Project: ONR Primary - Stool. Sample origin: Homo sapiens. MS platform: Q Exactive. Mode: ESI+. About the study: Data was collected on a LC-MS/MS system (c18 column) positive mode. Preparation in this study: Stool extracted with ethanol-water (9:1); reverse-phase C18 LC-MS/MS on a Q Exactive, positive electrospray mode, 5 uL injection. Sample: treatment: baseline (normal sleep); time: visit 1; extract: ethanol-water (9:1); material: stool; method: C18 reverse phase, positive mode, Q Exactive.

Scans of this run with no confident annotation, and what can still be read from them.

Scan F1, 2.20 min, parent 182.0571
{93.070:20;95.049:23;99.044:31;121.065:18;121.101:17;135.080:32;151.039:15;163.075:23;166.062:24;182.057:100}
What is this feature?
Small ions: 121.065 C8H9O+, 99.044 C5H7O2+.

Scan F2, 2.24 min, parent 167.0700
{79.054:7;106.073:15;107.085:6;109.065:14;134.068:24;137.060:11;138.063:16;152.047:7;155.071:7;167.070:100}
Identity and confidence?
C9H11O3+; most likely C9H10O3 as [M+H]+. No structure assigned.
Peak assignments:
  m/z 167.070 precursor
  m/z 152.047 C8H8O3+•
  m/z 137.060 C8H9O2+ (loss of CH2O)
  m/z 109.065 C7H9O+ (loss of C2H2O2)
  m/z 79.054 C6H7+ (loss of C3H4O3)
Candidates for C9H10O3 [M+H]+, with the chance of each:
  2,4-Dimethoxybenzaldehyde, COc1ccc(C=O)c(OC)c1 (0.08)
  2,6-dimethoxybenzaldehyde, COc1cccc(OC)c1C=O (0.04)
  not listed (0.88)

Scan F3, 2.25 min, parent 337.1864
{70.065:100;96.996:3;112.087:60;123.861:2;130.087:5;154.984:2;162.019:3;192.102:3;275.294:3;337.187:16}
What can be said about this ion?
C16H25N4O4+; most likely C16H24N4O4 as [M+H]+. No structure assigned. This scan alone may not settle the call.
Peak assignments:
  m/z 337.187 precursor
  m/z 130.087 C6H12NO2+
  m/z 112.087 C5H10N3+
  m/z 70.065 C4H8N+

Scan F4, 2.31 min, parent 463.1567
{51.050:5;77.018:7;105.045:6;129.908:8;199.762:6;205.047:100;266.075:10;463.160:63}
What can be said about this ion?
Best ion formula, uncertain: C21H28NaO10+.
Peak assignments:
  m/z 463.160 precursor
  m/z 266.075 C11H15NaO6+•
  m/z 205.047 C9H10NaO4+

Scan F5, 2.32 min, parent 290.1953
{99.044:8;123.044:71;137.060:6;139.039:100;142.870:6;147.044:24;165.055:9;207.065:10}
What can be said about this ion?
Best ion formula, uncertain: C14H28NO5+. This scan alone may not settle the call.
Peak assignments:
  m/z 147.044 C9H7O2+ (loss of C5H21NO3)
  m/z 139.039 C7H7O3+ (loss of C7H21NO2)
  m/z 137.060 C8H9O2+ (loss of C6H19NO3)
  m/z 123.044 C7H7O2+ (loss of C7H21NO3)
  m/z 99.044 C5H7O2+ (loss of C9H21NO3)

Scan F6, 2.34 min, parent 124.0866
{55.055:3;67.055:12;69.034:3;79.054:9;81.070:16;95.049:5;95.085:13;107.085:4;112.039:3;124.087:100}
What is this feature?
C6H10N3+; most likely C6H9N3 as [M+H]+. No structure assigned.

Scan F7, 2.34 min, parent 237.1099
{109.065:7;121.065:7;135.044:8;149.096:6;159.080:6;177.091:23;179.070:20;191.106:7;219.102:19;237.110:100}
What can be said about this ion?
Best ion formula, uncertain: C11H18NaO4+. This ion alone may not settle the call.
Peak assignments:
  m/z 237.110 precursor
  m/z 177.091 C11H13O2+ (loss of H5NaO2)
  m/z 159.080 C11H11O+ (loss of H7NaO3)
  m/z 149.096 C10H13O+ (loss of CH5NaO3)
  m/z 135.044 C8H7O2+ (loss of C3H11NaO2)
  m/z 121.065 C8H9O+ (loss of C3H9NaO3)
  m/z 109.065 C7H9O+ (loss of C4H9NaO3)

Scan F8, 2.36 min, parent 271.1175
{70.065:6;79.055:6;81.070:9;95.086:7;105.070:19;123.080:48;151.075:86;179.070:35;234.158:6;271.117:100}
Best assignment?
Ranked ion formulas (unconfirmed): C13H19O6+ (score 0.85, explains 79%). If right, neutral C13H18O6, [M+H]+. Under C13H19O6+: fragments: 179.070 C10H11O3+, 151.075 C9H11O2+, 123.080 C8H11O+, 105.070 C8H9+, 95.086 C7H11+, 81.070 C6H9+, 79.055 C6H7+.

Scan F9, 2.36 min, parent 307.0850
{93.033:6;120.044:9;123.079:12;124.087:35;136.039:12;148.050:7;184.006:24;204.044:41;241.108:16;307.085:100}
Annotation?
Likely Cc1cc(C)nc(NS(=O)(=O)c2ccc(NC=O)cc2)n1 (C13H14N4O3S, [M+H]+). Class: Benzene and substituted derivatives.
Peak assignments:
  m/z 307.085 precursor
  m/z 241.108 C13H13N4O+ (loss of H2O2S)
  m/z 204.044 C6H10N3O3S+ (loss of C7H5N)
  m/z 184.006 C7H6NO3S+ (loss of C6H9N3)
  m/z 148.050 C7H6N3O+ (loss of C6H9NO2S)
  m/z 136.039 C7H6NO2+ (loss of C6H9N3OS)
  m/z 124.087 C6H10N3+ (loss of C7H5NO3S)
  m/z 123.079 C6H9N3+•
  m/z 120.044 C7H6NO+ (loss of C6H9N3O2S)
  m/z 93.033 C6H5O+
Candidates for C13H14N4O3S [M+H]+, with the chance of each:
  Cc1cc(C)nc(NS(=O)(=O)c2ccc(NC=O)cc2)n1 (0.73)
  not listed (0.27)

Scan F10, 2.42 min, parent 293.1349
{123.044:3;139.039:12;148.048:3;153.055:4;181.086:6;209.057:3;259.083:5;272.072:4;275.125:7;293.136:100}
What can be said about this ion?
Best ion formula, uncertain: C14H22NaO5+. This scan alone may not settle the call.
Peak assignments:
  m/z 293.136 precursor
  m/z 275.125 C14H20NaO4+ (loss of H2O)
  m/z 181.086 C10H13O3+ (loss of C4H9NaO2)
  m/z 153.055 C8H9O3+ (loss of C6H13NaO2)
  m/z 139.039 C7H7O3+ (loss of C7H15NaO2)
  m/z 123.044 C7H7O2+ (loss of C7H15NaO3)

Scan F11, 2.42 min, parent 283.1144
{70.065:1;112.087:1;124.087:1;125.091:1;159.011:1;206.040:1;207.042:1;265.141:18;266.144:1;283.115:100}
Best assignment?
Best ion formula, uncertain: C12H20NaO6+. This scan alone may not settle the call.

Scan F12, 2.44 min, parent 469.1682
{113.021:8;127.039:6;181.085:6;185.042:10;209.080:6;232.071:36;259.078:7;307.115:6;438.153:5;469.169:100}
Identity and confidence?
[M+Na]+ of C20H30O11; a weak lead is COc1cc(C=CCO)cc(OC)c1OC(CO)COC1OC(CO)C(O)C(O)C1O or something close to it.
Peak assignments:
  m/z 469.169 precursor
  m/z 307.115 C14H20NaO6+ (loss of C6H10O5)
  m/z 259.078 C9H16NaO7+
  m/z 232.071 C11H13NaO4+•
  m/z 209.080 C11H13O4+
  m/z 185.042 C6H10NaO5+
  m/z 181.085 C10H13O3+
  m/z 127.039 C6H7O3+
  m/z 113.021 C3H6NaO3+
Candidates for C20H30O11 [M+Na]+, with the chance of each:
  COc1cc(C=CCO)cc(OC)c1OC(CO)COC1OC(CO)C(O)C(O)C1O (0.61)
  not listed (0.39)

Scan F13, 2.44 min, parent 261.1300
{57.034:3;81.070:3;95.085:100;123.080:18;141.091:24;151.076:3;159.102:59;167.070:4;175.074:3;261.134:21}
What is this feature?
Best ion formula, uncertain: C12H21O6+.
Peak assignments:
  m/z 261.134 precursor
  m/z 159.102 C8H15O3+ (loss of C4H6O3)
  m/z 141.091 C8H13O2+ (loss of C4H8O4)
  m/z 123.080 C8H11O+ (loss of C4H10O5)
  m/z 95.085 C7H11+ (loss of C5H10O6)
Candidates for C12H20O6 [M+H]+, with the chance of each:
  CC(=O)OC1C(C)(CO)OC(C)C1(C)OC(C)=O (0.05)
  CC(=O)OCC1OC(C)C(OC(C)=O)C(O)C1C (0.04)
  4,7-diacetyloxy-3-methylheptanoic acid, CC(=O)OCCCC(OC(C)=O)C(C)CC(=O)O (0.04)
  not listed (0.87)

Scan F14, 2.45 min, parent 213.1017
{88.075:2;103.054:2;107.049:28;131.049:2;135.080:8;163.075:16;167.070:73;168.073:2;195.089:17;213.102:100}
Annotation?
Best ion formula, uncertain: C13H13N2O+.

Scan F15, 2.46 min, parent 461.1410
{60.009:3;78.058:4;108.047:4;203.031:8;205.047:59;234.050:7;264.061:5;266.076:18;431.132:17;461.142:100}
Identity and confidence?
C21H26NaO10+; most likely C21H26O10 as [M+Na]+. No structure assigned.
Peak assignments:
  m/z 461.142 precursor
  m/z 431.132 C20H24NaO9+ (loss of CH2O)
  m/z 266.076 C11H15NaO6+•
  m/z 234.050 C10H11NaO5+•
  m/z 205.047 C9H10NaO4+
  m/z 203.031 C9H8NaO4+
Candidates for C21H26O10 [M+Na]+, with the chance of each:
  COc1cc(C(O)C(CO)Oc2c(OC)cc(C(=O)C(O)CO)cc2OC)ccc1O (in silico) (0.16)
  not listed (0.84)

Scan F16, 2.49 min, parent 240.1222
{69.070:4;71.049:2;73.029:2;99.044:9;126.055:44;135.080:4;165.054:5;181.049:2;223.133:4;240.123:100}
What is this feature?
C12H18NO4+; most likely C12H17NO4 as [M+H]+. No structure assigned.
Peak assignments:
  m/z 240.123 precursor
  m/z 165.054 C9H9O3+ (loss of C3H9NO)
  m/z 135.080 C9H11O+ (loss of C3H7NO3)
  m/z 126.055 C6H8NO2+ (loss of C6H10O2)
  m/z 99.044 C5H7O2+ (loss of C7H11NO2)
  m/z 71.049 C4H7O+ (loss of C8H11NO3)
  m/z 69.070 C5H9+ (loss of C7H9NO4)
Candidates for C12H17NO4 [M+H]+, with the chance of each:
  6-(3-hydroxy-2-methyl-4-oxo-1-pyridinyl)hexanoic acid, Cc1c(O)c(=O)ccn1CCCCCC(=O)O (0.18)
  6-(4-hydroxy-2-methyl-6-oxo-1-pyridinyl)hexanoic acid, Cc1cc(O)cc(=O)n1CCCCCC(=O)O (0.03)
  not listed (0.79)

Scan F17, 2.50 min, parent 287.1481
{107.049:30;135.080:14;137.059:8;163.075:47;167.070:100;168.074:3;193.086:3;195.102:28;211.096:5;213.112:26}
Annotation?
Tentatively COc1cc(CCCO)cc(OC)c1OC(CO)CO (C14H22O6, [M+H]+). Class: Benzene and substituted derivatives.
Peak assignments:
  m/z 213.112 C11H17O4+ (loss of C3H6O2)
  m/z 211.096 C11H15O4+ (loss of C3H8O2)
  m/z 195.102 C11H15O3+ (loss of C3H8O3)
  m/z 167.070 C9H11O3+ (loss of C5H12O3)
  m/z 137.059 C8H9O2+ (loss of C6H14O4)
  m/z 135.080 C9H11O+ (loss of C5H12O5)
  m/z 107.049 C7H7O+ (loss of C7H16O5)
Candidates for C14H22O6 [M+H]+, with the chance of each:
  COc1cc(CCCO)cc(OC)c1OC(CO)CO (0.67)
  not listed (0.33)

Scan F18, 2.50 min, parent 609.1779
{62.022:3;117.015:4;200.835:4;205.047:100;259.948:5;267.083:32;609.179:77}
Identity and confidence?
Best ion formula, uncertain: C26H34NaO15+.
Peak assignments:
  m/z 609.179 precursor
  m/z 267.083 C11H16NaO6+
  m/z 205.047 C9H10NaO4+
  m/z 117.015 C2H6NaO4+

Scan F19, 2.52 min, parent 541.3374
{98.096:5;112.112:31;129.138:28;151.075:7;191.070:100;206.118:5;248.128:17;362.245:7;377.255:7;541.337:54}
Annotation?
C30H45N4O5+; most likely C30H44N4O5 as [M+H]+. No structure assigned.
Peak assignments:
  m/z 541.337 precursor
  m/z 377.255 C20H33N4O3+ (loss of C10H12O2)
  m/z 362.245 C20H32N3O3+ (loss of C10H13NO2)
  m/z 248.128 C14H18NO3+
  m/z 206.118 C12H16NO2+
  m/z 191.070 C11H11O3+
  m/z 151.075 C9H11O2+
  m/z 129.138 C7H17N2+
  m/z 112.112 C7H14N+
  m/z 98.096 C6H12N+

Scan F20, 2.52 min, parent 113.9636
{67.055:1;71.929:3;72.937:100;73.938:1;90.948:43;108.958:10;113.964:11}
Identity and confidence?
Reads as iron adduct ion (FeC2H4NO+).

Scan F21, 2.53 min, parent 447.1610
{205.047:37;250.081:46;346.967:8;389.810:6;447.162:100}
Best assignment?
Best ion formula, uncertain: C21H28NaO9+.
Peak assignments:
  m/z 447.162 precursor
  m/z 250.081 C11H15NaO5+•
  m/z 205.047 C9H10NaO4+

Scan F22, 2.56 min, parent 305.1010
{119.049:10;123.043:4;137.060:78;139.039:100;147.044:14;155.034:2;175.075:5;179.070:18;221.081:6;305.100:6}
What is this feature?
Tentatively Symplocosidin, COc1cc(C2Oc3cc(O)cc(O)c3CC2O)ccc1O (C16H16O6, [M+H]+). Class: Flavonoids.
Peak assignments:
  m/z 305.100 precursor
  m/z 221.081 C12H13O4+ (loss of C4H4O2)
  m/z 179.070 C10H11O3+ (loss of C6H6O3)
  m/z 175.075 C11H11O2+ (loss of C5H6O4)
  m/z 147.044 C9H7O2+ (loss of C7H10O4)
  m/z 139.039 C7H7O3+ (loss of C9H10O3)
  m/z 137.060 C8H9O2+ (loss of C8H8O4)
  m/z 119.049 C8H7O+ (loss of C8H10O5)
Candidates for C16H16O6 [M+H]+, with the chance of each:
  Symplocosidin, COc1cc(C2Oc3cc(O)cc(O)c3CC2O)ccc1O (0.58)
  4'-O-Methylcatechin, COc1ccc(C2Oc3cc(O)cc(O)c3CC2O)cc1O (0.10)
  not listed (0.32)

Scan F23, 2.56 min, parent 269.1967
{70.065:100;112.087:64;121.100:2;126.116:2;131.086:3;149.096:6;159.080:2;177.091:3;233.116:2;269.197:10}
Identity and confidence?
Best ion formula, uncertain: C13H25N4O2+.
Peak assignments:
  m/z 269.197 precursor
  m/z 149.096 C10H13O+ (loss of C3H12N4O)
  m/z 112.087 C5H10N3+ (loss of C8H15NO2)
  m/z 70.065 C4H8N+ (loss of C9H17N3O2)

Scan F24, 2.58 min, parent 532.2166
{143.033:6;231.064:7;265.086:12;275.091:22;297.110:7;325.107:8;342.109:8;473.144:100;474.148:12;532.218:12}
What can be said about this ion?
Neutral losses: C3H9N to 473.144.

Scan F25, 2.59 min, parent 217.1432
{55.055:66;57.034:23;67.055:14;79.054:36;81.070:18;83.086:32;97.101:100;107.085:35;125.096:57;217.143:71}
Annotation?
Tentatively the lipid MG 8:0;O (C11H22O5, [M+H-H2O]+).
Peak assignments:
  m/z 217.143 precursor
  m/z 125.096 C8H13O+ (loss of C3H8O3)
  m/z 107.085 C8H11+ (loss of C3H10O4)
  m/z 97.101 C7H13+ (loss of C4H8O4)
  m/z 83.086 C6H11+ (loss of C5H10O4)
  m/z 81.070 C6H9+ (loss of C5H12O4)
  m/z 79.054 C6H7+ (loss of C5H14O4)
  m/z 67.055 C5H7+ (loss of C6H14O4)
  m/z 57.034 C3H5O+ (loss of C8H16O3)
  m/z 55.055 C4H7+ (loss of C7H14O4)

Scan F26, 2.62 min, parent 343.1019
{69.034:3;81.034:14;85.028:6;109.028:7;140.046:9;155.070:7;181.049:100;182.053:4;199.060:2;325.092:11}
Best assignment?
[M+H-H2O]+ of C15H20O10; a weak lead is COc1cc(C(=O)OCC2OC(O)C(O)C(O)C2O)cc(OC)c1O or something close to it. Class: Tannins.
Peak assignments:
  m/z 325.092 C15H17O8+ (loss of H2O)
  m/z 181.049 C9H9O4+ (loss of C6H10O5)
  m/z 155.070 C8H11O3+ (loss of C7H8O6)
  m/z 109.028 C6H5O2+
  m/z 85.028 C4H5O2+
  m/z 81.034 C5H5O+
Candidates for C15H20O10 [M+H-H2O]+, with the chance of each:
  COc1cc(C(=O)OCC2OC(O)C(O)C(O)C2O)cc(OC)c1O (0.59)
  Benzoic acid + 1O, 2MeO, O-Hex, COc1cc(C(=O)OC2OC(CO)C(O)C(O)C2O)cc(OC)c1O (0.05)
  not listed (0.36)

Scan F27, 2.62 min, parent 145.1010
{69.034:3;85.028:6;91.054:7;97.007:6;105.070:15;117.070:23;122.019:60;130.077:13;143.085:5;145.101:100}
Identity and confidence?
Ion formula C11H13+; adduct and structure open.

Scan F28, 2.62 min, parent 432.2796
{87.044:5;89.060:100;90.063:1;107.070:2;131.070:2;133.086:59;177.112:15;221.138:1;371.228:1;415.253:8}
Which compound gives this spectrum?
Likely Nonaethylene glycol, OCCOCCOCCOCCOCCOCCOCCOCCOCCO (C18H38O10, [M+NH4]+). Class: Organooxygen compounds.
Peak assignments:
  m/z 415.253 C18H39O10+ (loss of NH3)
  m/z 177.112 C8H17O4+
  m/z 133.086 C6H13O3+
  m/z 89.060 C4H9O2+
  m/z 87.044 C4H7O2+
Candidates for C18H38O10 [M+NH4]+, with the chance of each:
  Nonaethylene glycol, OCCOCCOCCOCCOCCOCCOCCOCCOCCO (0.88)
  not listed (0.12)

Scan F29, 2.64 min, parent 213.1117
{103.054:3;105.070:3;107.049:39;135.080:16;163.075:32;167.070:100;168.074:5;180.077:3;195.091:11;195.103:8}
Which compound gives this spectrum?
Tentatively 4-(3-hydroxypropyl)-2,6-dimethoxyphenol, COc1cc(CCCO)cc(OC)c1O (C11H16O4, [M+H]+). Class: Phenols.
Peak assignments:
  m/z 167.070 C9H11O3+ (loss of C2H6O)
  m/z 163.075 C10H11O2+ (loss of CH6O2)
  m/z 135.080 C9H11O+ (loss of C2H6O3)
  m/z 107.049 C7H7O+ (loss of C4H10O3)
Candidates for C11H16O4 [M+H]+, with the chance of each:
  4-(3-hydroxypropyl)-2,6-dimethoxyphenol, COc1cc(CCCO)cc(OC)c1O (0.69)
  not listed (0.31)

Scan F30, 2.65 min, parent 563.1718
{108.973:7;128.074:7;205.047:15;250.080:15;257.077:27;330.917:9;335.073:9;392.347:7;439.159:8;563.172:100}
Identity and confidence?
Best ion formula, uncertain: C25H32NaO13+.
